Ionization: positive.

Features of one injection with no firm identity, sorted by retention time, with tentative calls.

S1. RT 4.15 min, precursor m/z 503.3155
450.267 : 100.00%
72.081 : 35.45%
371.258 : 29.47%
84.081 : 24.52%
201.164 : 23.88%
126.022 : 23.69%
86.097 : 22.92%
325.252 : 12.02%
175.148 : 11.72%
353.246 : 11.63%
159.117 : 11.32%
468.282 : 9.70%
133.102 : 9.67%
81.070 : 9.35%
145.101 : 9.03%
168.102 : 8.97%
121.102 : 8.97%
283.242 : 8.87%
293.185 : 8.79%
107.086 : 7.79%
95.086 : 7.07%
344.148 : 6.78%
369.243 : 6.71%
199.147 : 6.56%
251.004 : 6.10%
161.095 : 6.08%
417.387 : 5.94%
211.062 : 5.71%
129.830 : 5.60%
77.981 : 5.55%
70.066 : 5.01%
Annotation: Likely CC(CC(=O)NCCS(=O)(=O)O)C1CCC2C3C(O)CC4CC(O)CCC4(C)C3CCC12C or a close isomer (C25H43NO6S, [M+NH4]+). Class: Steroids and steroid derivatives. (p = 0.80).
Peak formulas, by exact mass: m/z 70.066 C4H8N+; m/z 72.081 C4H10N+; m/z 81.070 C6H9+; m/z 84.081 C5H10N+; m/z 86.097 C5H12N+; m/z 95.086 C7H11+; m/z 107.086 C8H11+; m/z 121.102 C9H13+; m/z 126.022 C2H8NO3S+; m/z 133.102 C10H13+; m/z 145.101 C11H13+; m/z 159.117 C12H15+; m/z 161.095 C11H13O+; m/z 168.102 C9H14NO2+; m/z 175.148 C13H19+; m/z 201.164 C15H21+; m/z 293.185 C16H25N2O3+; m/z 325.252 C23H33O+; m/z 371.258 C24H35O3+; m/z 450.267 C25H40NO4S+ (loss of 2 H2O + NH3)
Structure candidates for C25H43NO6S [M+NH4]+, most likely first: CC(CC(=O)NCCS(=O)(=O)O)C1CCC2C3C(O)CC4CC(O)CCC4(C)C3CCC12C, p=0.25; CC(CC(=O)NCCS(=O)(=O)O)C1CCC2C1C(C)CC1C2C(O)CC2CC(O)CCC21C, p=0.16; CC12CCC(O)CC1CCC1C2CC(O)C2(C)C(CCCC(=O)NCCS(=O)(=O)O)CCC12, p=0.05; other, p=0.54

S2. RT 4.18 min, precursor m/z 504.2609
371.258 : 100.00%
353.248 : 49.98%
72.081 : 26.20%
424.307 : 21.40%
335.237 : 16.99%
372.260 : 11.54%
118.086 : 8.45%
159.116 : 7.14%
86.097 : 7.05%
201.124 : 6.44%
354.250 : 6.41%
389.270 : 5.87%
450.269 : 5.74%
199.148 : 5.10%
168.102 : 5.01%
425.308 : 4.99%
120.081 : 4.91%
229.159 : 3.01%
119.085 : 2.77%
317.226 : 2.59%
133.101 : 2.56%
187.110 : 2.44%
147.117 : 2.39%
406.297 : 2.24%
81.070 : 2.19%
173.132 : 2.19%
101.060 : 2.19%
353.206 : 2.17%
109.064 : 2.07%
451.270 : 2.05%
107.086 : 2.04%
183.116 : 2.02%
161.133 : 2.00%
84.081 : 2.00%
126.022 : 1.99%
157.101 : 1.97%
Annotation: Ion formula C24H42NO8S+; adduct and structure open.

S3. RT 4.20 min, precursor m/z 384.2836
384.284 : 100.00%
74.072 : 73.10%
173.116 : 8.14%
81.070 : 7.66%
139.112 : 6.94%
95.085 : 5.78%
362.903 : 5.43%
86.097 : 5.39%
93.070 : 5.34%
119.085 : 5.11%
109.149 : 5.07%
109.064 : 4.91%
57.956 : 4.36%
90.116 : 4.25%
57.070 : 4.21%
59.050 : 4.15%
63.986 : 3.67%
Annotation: Best ion formula, uncertain: C20H38N3O4+. This scan alone may not settle the call. (p = 0.67).
Peak formulas, by exact mass: m/z 57.070 C4H9+; m/z 59.050 C3H7O+; m/z 81.070 C6H9+; m/z 86.097 C5H12N+; m/z 93.070 C7H9+; m/z 95.085 C7H11+; m/z 109.064 C7H9O+; m/z 119.085 C9H11+; m/z 139.112 C9H15O+; m/z 384.284 C20H38N3O4+ (precursor)

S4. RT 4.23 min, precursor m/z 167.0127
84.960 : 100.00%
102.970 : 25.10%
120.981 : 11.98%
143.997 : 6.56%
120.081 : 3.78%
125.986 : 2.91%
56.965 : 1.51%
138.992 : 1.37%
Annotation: Reads as inorganic or metal-containing ion. (p = 0.80)

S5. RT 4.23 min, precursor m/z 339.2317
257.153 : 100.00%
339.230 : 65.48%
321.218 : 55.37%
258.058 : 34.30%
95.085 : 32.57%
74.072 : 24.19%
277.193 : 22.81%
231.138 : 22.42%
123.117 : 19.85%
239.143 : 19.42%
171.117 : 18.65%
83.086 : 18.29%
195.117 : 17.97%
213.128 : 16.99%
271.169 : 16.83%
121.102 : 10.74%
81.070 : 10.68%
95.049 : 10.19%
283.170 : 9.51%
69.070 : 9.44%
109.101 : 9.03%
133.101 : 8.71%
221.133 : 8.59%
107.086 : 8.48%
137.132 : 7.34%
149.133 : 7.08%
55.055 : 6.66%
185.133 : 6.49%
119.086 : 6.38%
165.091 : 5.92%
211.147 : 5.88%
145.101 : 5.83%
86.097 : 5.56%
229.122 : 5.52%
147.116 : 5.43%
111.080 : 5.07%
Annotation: Precursor loses C5H8 to 271.169. By mass alone: 171.117 C13H15+, 149.133 C11H17+, 147.116 C11H15+, 145.101 C11H13+, 137.132 C10H17+, 133.101 C10H13+, 123.117 C9H15+, 121.102 C9H13+, 119.086 C9H11+, 109.101 C8H13+, 107.086 C8H11+, 95.085 C7H11+, 95.049 C6H7O+, 86.097 C5H12N+, 83.086 C6H11+, 81.070 C6H9+, 74.072 C2H8N3+, 69.070 C5H9+, 55.055 C4H7+. No formula scored well. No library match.

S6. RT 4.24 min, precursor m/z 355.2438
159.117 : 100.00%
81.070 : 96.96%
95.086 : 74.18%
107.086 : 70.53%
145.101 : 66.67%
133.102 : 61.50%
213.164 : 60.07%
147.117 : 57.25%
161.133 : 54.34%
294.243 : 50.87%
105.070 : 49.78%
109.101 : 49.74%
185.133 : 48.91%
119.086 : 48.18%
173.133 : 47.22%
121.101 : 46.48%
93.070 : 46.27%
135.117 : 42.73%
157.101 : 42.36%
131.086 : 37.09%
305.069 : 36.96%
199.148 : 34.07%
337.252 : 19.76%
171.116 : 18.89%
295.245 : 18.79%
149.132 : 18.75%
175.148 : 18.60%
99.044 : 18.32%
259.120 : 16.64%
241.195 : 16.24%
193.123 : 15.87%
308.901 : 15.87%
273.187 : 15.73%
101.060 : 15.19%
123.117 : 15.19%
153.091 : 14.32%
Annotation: By mass alone: 173.133 C13H17+, 171.116 C13H15+, 161.133 C12H17+, 159.117 C12H15+, 157.101 C12H13+, 149.132 C11H17+, 147.117 C11H15+, 145.101 C11H13+, 135.117 C10H15+, 133.102 C10H13+, 131.086 C10H11+, 123.117 C9H15+, 121.101 C9H13+, 119.086 C9H11+, 109.101 C8H13+, 107.086 C8H11+, 105.070 C8H9+, 101.060 C5H9O2+, 99.044 C5H7O2+, 95.086 C7H11+, 93.070 C7H9+, 81.070 C6H9+. No formula scored well. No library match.

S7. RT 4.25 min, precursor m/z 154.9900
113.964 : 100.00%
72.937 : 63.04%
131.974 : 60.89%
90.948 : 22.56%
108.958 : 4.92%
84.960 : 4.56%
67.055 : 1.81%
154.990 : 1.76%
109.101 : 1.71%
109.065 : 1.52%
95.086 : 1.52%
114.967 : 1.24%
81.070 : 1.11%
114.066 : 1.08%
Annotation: Reads as inorganic or metal-containing ion. (p = 0.80)

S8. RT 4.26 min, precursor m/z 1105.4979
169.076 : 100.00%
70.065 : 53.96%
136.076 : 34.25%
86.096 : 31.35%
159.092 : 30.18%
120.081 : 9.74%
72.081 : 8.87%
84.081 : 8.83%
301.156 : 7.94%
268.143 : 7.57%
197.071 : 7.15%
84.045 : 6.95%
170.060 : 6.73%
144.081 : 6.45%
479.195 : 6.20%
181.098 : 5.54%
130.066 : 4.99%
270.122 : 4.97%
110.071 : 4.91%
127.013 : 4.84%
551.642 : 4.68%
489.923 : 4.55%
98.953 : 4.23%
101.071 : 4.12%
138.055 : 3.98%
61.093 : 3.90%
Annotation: By mass alone: 159.092 C10H11N2+, 144.081 C10H10N+, 136.076 C8H10NO+, 120.081 C8H10N+, 86.096 C5H12N+, 84.081 C5H10N+, 84.045 C4H6NO+, 72.081 C4H10N+, 70.065 C4H8N+. Commonly read as 159.092 (tryptophan immonium), 136.076 (tyrosine immonium), 86.096 (leucine or isoleucine immonium), though other structures fit. No formula scored well. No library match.

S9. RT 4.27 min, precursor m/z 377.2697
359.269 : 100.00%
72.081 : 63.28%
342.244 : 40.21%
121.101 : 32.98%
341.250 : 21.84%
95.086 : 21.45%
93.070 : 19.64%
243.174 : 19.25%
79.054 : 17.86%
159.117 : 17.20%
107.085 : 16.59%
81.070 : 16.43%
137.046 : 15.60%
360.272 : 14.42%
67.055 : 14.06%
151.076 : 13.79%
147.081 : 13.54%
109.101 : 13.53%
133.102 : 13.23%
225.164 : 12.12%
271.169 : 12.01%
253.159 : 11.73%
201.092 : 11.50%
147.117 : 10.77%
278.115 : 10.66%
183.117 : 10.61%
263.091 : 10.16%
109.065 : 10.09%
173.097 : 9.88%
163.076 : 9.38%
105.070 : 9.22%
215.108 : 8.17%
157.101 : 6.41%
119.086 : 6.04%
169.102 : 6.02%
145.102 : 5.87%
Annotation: Best ion formula, uncertain: C23H37O4+. This scan alone may not settle the call.

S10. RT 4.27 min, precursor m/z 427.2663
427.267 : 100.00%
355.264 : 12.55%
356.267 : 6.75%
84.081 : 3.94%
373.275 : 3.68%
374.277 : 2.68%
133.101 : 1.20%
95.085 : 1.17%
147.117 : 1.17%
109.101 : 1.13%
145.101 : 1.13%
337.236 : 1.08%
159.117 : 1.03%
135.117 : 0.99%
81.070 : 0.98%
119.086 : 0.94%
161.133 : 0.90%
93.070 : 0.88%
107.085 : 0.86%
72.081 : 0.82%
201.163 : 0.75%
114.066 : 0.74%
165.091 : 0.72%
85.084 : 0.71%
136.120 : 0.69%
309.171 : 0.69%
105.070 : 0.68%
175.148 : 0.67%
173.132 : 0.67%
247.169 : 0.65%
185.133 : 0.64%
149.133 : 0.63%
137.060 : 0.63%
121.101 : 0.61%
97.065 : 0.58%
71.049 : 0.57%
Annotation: By mass alone: 173.132 C13H17+, 161.133 C12H17+, 159.117 C12H15+, 149.133 C11H17+, 147.117 C11H15+, 145.101 C11H13+, 135.117 C10H15+, 133.101 C10H13+, 119.086 C9H11+, 114.066 C4H8N3O+, 109.101 C8H13+, 107.085 C8H11+, 105.070 C8H9+, 95.085 C7H11+, 93.070 C7H9+, 84.081 C5H10N+, 81.070 C6H9+, 72.081 C4H10N+. Commonly read as 84.081 (lysine or pipecolate immonium), though other structures fit. No formula scored well. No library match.

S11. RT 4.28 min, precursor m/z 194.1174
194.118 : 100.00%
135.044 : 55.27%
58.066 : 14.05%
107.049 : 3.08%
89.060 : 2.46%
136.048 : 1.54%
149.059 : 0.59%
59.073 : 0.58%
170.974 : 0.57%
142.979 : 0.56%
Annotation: [M]+ of C11H16NO2; best candidate, uncertain: (4-carboxyphenyl)methyl-trimethylazanium, C[N+](C)(C)Cc1ccc(C(=O)O)cc1. (p = 0.58).
Peak formulas, by exact mass: m/z 58.066 C3H8N+; m/z 107.049 C7H7O+ (loss of C4H9NO); m/z 135.044 C8H7O2+ (loss of C3H9N); m/z 194.118 C11H16NO2+ (precursor)
Structure candidates for C11H16NO2 [M]+, most likely first: (4-carboxyphenyl)methyl-trimethylazanium, C[N+](C)(C)Cc1ccc(C(=O)O)cc1, p=0.58; (3-carboxyphenyl)methyl-trimethylazanium, C[N+](C)(C)Cc1cccc(C(=O)O)c1, p=0.06; other, p=0.36

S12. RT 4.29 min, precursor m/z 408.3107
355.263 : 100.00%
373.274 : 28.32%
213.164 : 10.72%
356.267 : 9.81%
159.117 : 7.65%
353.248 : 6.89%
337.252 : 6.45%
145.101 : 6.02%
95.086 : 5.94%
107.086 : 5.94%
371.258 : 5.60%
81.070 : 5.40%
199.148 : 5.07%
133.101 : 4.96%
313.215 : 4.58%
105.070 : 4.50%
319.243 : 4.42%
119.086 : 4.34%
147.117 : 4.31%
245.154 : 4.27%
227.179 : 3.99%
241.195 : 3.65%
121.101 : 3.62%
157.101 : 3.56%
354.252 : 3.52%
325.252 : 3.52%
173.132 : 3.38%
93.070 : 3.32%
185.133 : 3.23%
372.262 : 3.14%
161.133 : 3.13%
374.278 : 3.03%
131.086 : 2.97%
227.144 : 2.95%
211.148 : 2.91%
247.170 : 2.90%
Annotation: Tentatively 7alpha-hydroxy-3-oxo-5beta-cholan-24-oate, CC(CCC(=O)O)C1CCC2C3C(O)CC4CC(=O)CCC4(C)C3CCC12C or a related isomer (C24H38O4, [M+NH4]+). Class: Steroids and steroid derivatives. (p = 0.68).
Peak formulas, by exact mass: m/z 81.070 C6H9+; m/z 95.086 C7H11+; m/z 105.070 C8H9+; m/z 107.086 C8H11+; m/z 119.086 C9H11+; m/z 133.101 C10H13+; m/z 145.101 C11H13+; m/z 147.117 C11H15+; m/z 159.117 C12H15+; m/z 199.148 C15H19+; m/z 213.164 C16H21+; m/z 313.215 C21H29O2+ (loss of C3H13NO2); m/z 319.243 C24H31+ (loss of H11NO4); m/z 337.252 C24H33O+ (loss of H9NO3); m/z 355.263 C24H35O2+ (loss of 2 H2O + NH3); m/z 373.274 C24H37O3+ (loss of H2O + NH3)
Structure candidates for C24H38O4 [M+NH4]+, most likely first: Apocholic acid, CC(CCC(=O)O)C1CCC2=C3CCC4CC(O)CCC4(C)C3CC(O)C21C, p=0.30; 7alpha-hydroxy-3-oxo-5beta-cholan-24-oate, CC(CCC(=O)O)C1CCC2C3C(O)CC4CC(=O)CCC4(C)C3CCC12C, p=0.12; other, p=0.58

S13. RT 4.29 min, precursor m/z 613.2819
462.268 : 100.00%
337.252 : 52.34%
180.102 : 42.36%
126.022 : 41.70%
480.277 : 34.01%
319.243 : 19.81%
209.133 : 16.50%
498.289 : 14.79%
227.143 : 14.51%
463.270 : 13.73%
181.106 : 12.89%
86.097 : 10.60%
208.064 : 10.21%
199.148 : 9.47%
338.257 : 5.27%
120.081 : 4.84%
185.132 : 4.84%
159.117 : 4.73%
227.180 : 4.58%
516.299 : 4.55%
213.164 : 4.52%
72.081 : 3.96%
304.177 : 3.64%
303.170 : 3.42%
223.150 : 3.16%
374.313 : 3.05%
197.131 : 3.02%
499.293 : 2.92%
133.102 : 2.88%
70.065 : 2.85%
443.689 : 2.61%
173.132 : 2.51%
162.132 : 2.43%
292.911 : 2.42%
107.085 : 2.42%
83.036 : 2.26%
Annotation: Tentatively 3-Sulfocholyltaurine, CC(CCC(=O)NCCS(=O)(=O)O)C1CCC2C3C(O)CC4CC(OS(=O)(=O)O)CCC4(C)C3CC(O)C12C or a related isomer (C26H45NO10S2, [M+NH4]+). Class: Steroids and steroid derivatives. (p = 0.52).
Peak formulas, by exact mass: m/z 86.097 C5H12N+; m/z 120.081 C8H10N+; m/z 126.022 C2H8NO3S+; m/z 159.117 C12H15+; m/z 180.102 C10H14NO2+; m/z 185.132 C14H17+; m/z 199.148 C15H19+; m/z 208.064 C7H14NO4S+; m/z 213.164 C16H21+; m/z 227.143 C16H19O+; m/z 227.180 C17H23+; m/z 462.268 C22H40NO9+; m/z 516.299 C26H46NO7S+ (loss of H3NO3S)
Structure candidates for C26H45NO10S2 [M+NH4]+, most likely first: 3-Sulfocholyltaurine, CC(CCC(=O)NCCS(=O)(=O)O)C1CCC2C3C(O)CC4CC(OS(=O)(=O)O)CCC4(C)C3CC(O)C12C, p=0.28; CC(CCC(=O)NCCS(=O)(=O)O)C1CCC2C3C(OS(=O)(=O)O)CC4CC(O)CCC4(C)C3CC(O)C12C, p=0.14; CC(CCC(=O)NCCS(=O)(=O)O)C1CCC2C3C(O)CC4CC(O)CCC4(C)C3CC(OS(=O)(=O)O)C12C (in silico), p=0.03; other, p=0.55

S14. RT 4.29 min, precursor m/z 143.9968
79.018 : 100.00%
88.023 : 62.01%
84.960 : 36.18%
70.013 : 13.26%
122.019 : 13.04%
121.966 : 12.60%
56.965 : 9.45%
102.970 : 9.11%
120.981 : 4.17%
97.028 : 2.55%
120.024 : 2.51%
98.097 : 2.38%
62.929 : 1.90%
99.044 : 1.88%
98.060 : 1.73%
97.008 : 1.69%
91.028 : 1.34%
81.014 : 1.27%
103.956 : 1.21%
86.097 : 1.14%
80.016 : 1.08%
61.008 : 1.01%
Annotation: Reads as inorganic or metal-containing ion. This scan alone may not settle the call. (p = 0.78)

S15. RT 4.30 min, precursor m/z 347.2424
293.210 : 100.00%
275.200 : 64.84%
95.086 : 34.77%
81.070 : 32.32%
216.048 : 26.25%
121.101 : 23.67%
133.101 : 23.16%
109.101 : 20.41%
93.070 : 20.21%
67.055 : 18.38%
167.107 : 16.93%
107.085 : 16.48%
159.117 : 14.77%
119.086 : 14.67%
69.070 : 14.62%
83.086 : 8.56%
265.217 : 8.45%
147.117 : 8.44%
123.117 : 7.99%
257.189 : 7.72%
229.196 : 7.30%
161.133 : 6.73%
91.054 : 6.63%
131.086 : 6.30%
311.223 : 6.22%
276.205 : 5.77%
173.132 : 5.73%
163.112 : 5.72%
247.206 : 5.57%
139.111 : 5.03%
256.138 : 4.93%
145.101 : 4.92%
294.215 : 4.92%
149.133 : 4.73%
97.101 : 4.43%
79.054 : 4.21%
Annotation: Likely formula C18H34O6 ([M+H]+, ion C18H35O6+). Class: Fatty Acyls. (p = 0.98).
Peak formulas, by exact mass: m/z 67.055 C5H7+; m/z 69.070 C5H9+; m/z 79.054 C6H7+; m/z 81.070 C6H9+; m/z 83.086 C6H11+; m/z 91.054 C7H7+; m/z 93.070 C7H9+; m/z 95.086 C7H11+; m/z 97.101 C7H13+; m/z 107.085 C8H11+; m/z 109.101 C8H13+; m/z 119.086 C9H11+; m/z 121.101 C9H13+; m/z 123.117 C9H15+; m/z 131.086 C10H11+; m/z 133.101 C10H13+; m/z 139.111 C9H15O+; m/z 145.101 C11H13+; m/z 147.117 C11H15+; m/z 149.133 C11H17+; m/z 159.117 C12H15+; m/z 161.133 C12H17+; m/z 163.112 C11H15O+; m/z 167.107 C10H15O2+; m/z 229.196 C17H25+; m/z 247.206 C17H27O+; m/z 257.189 C18H25O+ (loss of H10O5); m/z 265.217 C17H29O2+ (loss of CH6O4); m/z 275.200 C18H27O2+ (loss of H8O4); m/z 293.210 C18H29O3+ (loss of 3 H2O); m/z 311.223 C18H31O4+ (loss of 2 H2O)
Structure candidates for C18H34O6 [M+H]+, most likely first: Phloionic acid, O=C(O)CCCCCCCC(O)C(O)CCCCCCCC(=O)O, p=0.30; other, p=0.70

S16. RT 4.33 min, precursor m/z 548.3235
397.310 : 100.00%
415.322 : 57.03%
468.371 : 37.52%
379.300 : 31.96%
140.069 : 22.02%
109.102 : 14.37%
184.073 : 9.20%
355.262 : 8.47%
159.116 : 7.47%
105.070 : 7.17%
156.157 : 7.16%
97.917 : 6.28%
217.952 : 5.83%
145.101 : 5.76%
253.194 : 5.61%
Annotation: Likely formula C27H46O8S ([M+NH4]+, ion C27H50NO8S+).
